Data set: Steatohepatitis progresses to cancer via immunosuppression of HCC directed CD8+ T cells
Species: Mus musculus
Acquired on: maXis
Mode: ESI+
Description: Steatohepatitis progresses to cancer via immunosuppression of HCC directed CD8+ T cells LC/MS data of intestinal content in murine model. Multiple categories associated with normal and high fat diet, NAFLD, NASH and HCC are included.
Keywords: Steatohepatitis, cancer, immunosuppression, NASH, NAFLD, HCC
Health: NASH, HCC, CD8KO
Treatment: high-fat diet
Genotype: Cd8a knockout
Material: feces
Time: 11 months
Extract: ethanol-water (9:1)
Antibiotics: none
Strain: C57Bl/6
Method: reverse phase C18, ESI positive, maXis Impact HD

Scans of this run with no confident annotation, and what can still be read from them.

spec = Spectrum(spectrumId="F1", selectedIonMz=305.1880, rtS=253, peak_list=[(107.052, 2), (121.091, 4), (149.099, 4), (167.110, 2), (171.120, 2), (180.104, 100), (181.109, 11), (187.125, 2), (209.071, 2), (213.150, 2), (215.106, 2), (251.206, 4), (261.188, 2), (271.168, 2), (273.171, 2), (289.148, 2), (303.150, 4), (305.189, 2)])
Likely formula C17H24N2O3 ([M+H]+, ion C17H25N2O3+). This scan alone may not settle the call.
Fragment ions: 180.104 C10H14NO2+ | 305.189 precursor

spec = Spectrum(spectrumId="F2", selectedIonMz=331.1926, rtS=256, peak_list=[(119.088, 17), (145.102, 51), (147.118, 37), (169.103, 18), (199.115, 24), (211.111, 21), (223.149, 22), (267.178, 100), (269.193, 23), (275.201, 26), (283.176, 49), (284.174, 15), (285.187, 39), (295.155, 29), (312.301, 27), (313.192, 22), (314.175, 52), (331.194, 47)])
Ion formula probably C20H27O4+. Some main peaks are unassigned, so the spectrum may be mixed.

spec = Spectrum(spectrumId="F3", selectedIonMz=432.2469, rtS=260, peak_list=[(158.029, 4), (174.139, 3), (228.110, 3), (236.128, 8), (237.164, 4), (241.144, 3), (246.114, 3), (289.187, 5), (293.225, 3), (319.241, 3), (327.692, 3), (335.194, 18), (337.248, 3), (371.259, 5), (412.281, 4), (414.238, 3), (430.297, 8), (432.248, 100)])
Ion formula probably C21H35N3NaO5+. This scan alone may not settle the call.
Fragment ions: 228.110 C11H15N3NaO+ | 246.114 C14H16NO3+ | 289.187 C15H26N2NaO2+ | 319.241 C19H31N2O2+ | 335.194 C16H28N2NaO4+ | 414.238 C21H33N3NaO4+ | 432.248 precursor

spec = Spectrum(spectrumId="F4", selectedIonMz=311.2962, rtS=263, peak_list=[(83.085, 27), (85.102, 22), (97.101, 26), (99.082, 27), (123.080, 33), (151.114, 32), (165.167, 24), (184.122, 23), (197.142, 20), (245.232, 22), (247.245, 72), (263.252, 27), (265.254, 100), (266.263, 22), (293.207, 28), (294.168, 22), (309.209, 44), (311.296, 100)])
Tentatively the lipid FA 18:1 ethyl ester (C20H38O2, [M+H]+). Some main peaks are unassigned, so the spectrum may be mixed.

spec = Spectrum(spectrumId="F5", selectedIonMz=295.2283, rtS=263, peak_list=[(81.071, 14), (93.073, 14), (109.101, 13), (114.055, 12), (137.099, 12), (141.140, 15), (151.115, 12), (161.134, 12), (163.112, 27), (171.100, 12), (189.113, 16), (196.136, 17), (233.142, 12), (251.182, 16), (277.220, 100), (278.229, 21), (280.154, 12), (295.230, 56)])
The ion is C18H31O3+.

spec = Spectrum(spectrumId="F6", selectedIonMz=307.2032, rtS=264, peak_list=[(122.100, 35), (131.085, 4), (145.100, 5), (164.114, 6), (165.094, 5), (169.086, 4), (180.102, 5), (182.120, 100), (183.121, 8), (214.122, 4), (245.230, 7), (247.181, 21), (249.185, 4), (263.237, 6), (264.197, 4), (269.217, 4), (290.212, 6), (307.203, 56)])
Likely formula C17H26N2O3 ([M+H]+, ion C17H27N2O3+). This scan alone may not settle the call.
Fragment ions: 131.085 C10H11+ | 169.086 C9H13O3+ | 180.102 C10H14NO2+ | 182.120 C10H16NO2+ | 247.181 C15H23N2O+ | 264.197 C16H26NO2+ | 307.203 precursor

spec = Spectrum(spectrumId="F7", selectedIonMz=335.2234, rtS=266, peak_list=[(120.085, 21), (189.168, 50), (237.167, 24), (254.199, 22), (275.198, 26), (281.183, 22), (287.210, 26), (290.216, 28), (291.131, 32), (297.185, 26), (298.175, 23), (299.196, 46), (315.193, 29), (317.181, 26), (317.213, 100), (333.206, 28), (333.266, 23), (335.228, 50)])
The ion is C20H31O4+. Some main peaks are unassigned, so the spectrum may be mixed.

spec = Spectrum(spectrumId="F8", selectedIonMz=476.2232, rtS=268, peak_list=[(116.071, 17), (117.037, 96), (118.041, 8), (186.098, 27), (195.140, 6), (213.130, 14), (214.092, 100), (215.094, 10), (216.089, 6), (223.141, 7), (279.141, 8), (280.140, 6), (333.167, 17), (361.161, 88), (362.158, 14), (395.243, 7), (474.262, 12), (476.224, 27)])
Small ions: 116.071 C5H10NO2+. Formula: undetermined. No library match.

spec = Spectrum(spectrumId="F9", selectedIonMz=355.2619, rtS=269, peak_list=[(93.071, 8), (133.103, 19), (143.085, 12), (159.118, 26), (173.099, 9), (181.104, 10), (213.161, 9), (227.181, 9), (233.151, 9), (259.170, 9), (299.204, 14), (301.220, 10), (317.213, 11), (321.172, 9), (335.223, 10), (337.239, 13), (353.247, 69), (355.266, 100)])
The ion is C24H35O2+. This scan alone may not settle the call.

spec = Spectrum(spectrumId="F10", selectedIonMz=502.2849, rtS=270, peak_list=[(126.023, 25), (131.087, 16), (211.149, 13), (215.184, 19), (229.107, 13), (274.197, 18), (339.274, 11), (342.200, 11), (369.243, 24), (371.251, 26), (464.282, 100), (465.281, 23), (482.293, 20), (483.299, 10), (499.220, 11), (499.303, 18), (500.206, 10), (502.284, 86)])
Ion formula probably C26H40N5O3S+. This scan alone may not settle the call.

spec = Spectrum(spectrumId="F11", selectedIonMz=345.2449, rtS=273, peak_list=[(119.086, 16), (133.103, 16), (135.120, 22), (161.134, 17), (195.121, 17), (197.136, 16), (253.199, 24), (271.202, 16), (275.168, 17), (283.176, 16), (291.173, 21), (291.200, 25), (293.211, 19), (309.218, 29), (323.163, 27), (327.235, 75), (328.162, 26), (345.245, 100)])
Ion formula probably C22H33O3+. Some main peaks are unassigned, so the spectrum may be mixed.

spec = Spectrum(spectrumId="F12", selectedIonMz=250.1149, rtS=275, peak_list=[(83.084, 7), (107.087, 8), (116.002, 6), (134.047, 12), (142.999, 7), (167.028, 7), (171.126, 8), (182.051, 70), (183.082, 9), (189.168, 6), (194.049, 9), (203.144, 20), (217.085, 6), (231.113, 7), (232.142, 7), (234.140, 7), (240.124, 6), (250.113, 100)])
[M+H]+ of C11H15N5S; best candidate, uncertain: N-(3-methylbut-2-enyl)-2-methylsulfanyl-7H-purin-6-amine, CSc1nc(NCC=C(C)C)c2[nH]cnc2n1. This scan alone may not settle the call.
Candidates for C11H15N5S [M+H]+, with the chance of each: N-(3-methylbut-2-enyl)-2-methylsulfanyl-7H-purin-6-amine, CSc1nc(NCC=C(C)C)c2[nH]cnc2n1 54% | not listed 46%
Fragment ions: 107.087 C8H11+ | 134.047 C5H4N5+ | 182.051 C6H8N5S+ | 194.049 C7H8N5S+ | 250.113 precursor

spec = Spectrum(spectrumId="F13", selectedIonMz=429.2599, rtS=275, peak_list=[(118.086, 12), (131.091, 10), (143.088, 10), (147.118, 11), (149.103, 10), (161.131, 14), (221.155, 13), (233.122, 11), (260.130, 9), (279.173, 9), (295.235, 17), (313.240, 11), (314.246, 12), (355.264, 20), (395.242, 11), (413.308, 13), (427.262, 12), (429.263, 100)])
Ion formula probably C24H38NaO5+. Another ion of the same compound would help confirm this.

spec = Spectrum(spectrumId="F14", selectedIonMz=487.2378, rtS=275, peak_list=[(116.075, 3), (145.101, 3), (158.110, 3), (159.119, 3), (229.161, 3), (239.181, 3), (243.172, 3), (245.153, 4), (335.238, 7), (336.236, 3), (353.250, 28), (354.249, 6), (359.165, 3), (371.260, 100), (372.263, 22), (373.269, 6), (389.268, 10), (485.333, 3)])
Likely formula C24H38O8S ([M+H]+, ion C24H39O8S+).
Candidates for C24H38O8S [M+H]+, with the chance of each: CC(CCC(=O)O)C1CCC2C3C(OS(=O)(=O)O)CC4CC(=O)CCC4(C)C3CC(O)C12C 32% | CC(CCC(=O)O)C1CCC2C3C(O)CC4CC(=O)CCC4(C)C3CC(OS(=O)(=O)O)C12C (in silico) 4% | CC(CCC(=O)O)C1CCC2C3C(O)C=C4CC(OS(=O)(=O)O)CCC4(C)C3CC(O)C12C (in silico) 3% | not listed 61%
Fragment ions: 353.250 C21H37O2S+ | 371.260 C21H39O3S+ | 389.268 C24H37O4+

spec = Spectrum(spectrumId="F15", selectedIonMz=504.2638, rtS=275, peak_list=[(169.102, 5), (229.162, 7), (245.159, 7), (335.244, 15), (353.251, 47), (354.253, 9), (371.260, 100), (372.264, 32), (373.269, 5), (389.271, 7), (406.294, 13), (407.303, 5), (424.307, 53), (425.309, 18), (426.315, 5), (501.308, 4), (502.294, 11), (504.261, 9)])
Ion formula probably C24H42NO8S+.
Fragment ions: 169.102 C13H13+ | 229.162 C13H25OS+ | 245.159 C13H25O2S+ | 353.251 C21H37O2S+ | 371.260 C21H39O3S+ | 389.271 C21H41O4S+ | 424.307 C24H42NO5+ | 504.261 precursor
